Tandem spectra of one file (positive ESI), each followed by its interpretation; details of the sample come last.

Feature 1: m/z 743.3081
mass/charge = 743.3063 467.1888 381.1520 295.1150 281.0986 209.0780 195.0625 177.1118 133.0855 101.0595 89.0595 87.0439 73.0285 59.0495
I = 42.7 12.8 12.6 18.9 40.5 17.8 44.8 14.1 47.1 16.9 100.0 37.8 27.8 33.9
assignment = [C33H52NaO17+ (precursor)] - [C17H26NaO8+] [C13H20NaO6+] [C12H18NaO6+] [C9H14NaO4+] [C8H12NaO4+] - - [C5H9O2+] [C4H9O2+] [C4H7O2+] [C3H5O2+] [C3H7O+]
Which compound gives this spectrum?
Likely formula C33H52O17 ([M+Na]+, ion C33H52NaO17+). Class: Carboxylic acids and derivatives. A better scan would help confirm this. Confidence 0.92. It comes off at 529 s.
Chance of each structure for C33H52O17 [M+Na]+: 0.14 COC(=O)CC(C)OC(=O)CC(C)OC(=O)CC(C)OC(=O)CC(C)OC(=O)CC(C)OC(=O)CC(C)OC(=O)CC(C)OC(=O)CC(C)O (in silico) | 0.86 something else

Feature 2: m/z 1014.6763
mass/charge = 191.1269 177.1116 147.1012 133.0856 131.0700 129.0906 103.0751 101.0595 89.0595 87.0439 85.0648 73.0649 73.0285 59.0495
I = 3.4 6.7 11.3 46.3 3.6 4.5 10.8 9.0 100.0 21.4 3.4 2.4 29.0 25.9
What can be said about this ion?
Small ions: 147.1012 C7H15O3+, 103.0751 C5H11O2+, 101.0595 C5H9O2+, 89.0595 C4H9O2+, 87.0439 C4H7O2+, 73.0285 C3H5O2+, 59.0495 C3H7O+. Commonly read as 89.0595 (polyethylene glycol unit), though other structures fit. No confident formula. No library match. It comes off at 364 s.

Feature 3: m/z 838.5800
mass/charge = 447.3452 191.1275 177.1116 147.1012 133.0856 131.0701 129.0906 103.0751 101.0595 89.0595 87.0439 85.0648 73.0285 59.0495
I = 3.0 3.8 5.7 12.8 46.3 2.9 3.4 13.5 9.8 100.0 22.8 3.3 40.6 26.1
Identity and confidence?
Small ions: 147.1012 C7H15O3+, 103.0751 C5H11O2+, 101.0595 C5H9O2+, 89.0595 C4H9O2+, 87.0439 C4H7O2+, 73.0285 C3H5O2+, 59.0495 C3H7O+. Commonly read as 89.0595 (polyethylene glycol unit), though other structures fit. No confident formula. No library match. It comes off at 357 s.

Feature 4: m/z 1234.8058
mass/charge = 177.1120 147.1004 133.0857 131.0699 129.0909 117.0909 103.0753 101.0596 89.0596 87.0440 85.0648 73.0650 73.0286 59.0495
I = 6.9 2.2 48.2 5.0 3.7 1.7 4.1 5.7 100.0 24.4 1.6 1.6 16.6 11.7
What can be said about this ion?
Small ions: 101.0596 C5H9O2+, 89.0596 C4H9O2+, 87.0440 C4H7O2+, 73.0286 C3H5O2+, 59.0495 C3H7O+. Commonly read as 89.0596 (polyethylene glycol unit), though other structures fit. No confident formula. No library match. It comes off at 377 s.

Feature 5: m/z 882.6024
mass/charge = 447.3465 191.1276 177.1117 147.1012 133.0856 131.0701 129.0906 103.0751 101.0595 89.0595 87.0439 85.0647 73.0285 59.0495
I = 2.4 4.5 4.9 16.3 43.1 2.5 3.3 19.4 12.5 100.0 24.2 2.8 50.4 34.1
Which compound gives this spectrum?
Small ions: 147.1012 C7H15O3+, 103.0751 C5H11O2+, 101.0595 C5H9O2+, 89.0595 C4H9O2+, 87.0439 C4H7O2+, 73.0285 C3H5O2+, 59.0495 C3H7O+. Commonly read as 89.0595 (polyethylene glycol unit), though other structures fit. No confident formula. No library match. It comes off at 357 s.

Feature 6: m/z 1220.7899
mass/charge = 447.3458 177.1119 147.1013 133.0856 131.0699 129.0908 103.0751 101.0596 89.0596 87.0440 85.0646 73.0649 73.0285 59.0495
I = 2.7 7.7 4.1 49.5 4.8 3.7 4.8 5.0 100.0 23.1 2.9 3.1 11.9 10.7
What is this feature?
Small ions: 101.0596 C5H9O2+, 89.0596 C4H9O2+, 87.0440 C4H7O2+, 73.0285 C3H5O2+, 59.0495 C3H7O+. Commonly read as 89.0596 (polyethylene glycol unit), though other structures fit. No confident formula. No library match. It comes off at 359 s.

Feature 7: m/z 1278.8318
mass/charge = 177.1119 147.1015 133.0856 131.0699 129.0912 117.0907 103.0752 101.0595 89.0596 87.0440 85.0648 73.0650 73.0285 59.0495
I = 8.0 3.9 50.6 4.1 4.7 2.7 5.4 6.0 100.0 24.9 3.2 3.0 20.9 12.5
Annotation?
Small ions: 103.0752 C5H11O2+, 101.0595 C5H9O2+, 89.0596 C4H9O2+, 87.0440 C4H7O2+, 73.0285 C3H5O2+. Commonly read as 89.0596 (polyethylene glycol unit), though other structures fit. No confident formula. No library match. It comes off at 377 s.

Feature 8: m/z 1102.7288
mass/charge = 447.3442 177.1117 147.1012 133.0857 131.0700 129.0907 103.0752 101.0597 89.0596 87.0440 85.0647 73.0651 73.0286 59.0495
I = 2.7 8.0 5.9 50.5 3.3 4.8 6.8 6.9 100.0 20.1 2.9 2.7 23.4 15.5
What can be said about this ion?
Small ions: 147.1012 C7H15O3+, 103.0752 C5H11O2+, 101.0597 C5H9O2+, 89.0596 C4H9O2+, 87.0440 C4H7O2+, 73.0286 C3H5O2+. Commonly read as 89.0596 (polyethylene glycol unit), though other structures fit. No confident formula. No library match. It comes off at 370 s.

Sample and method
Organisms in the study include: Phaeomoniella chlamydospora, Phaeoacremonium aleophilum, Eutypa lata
Instrument: Q Exactive
Material: fungal culture extract
Title: Fungal Siderophores
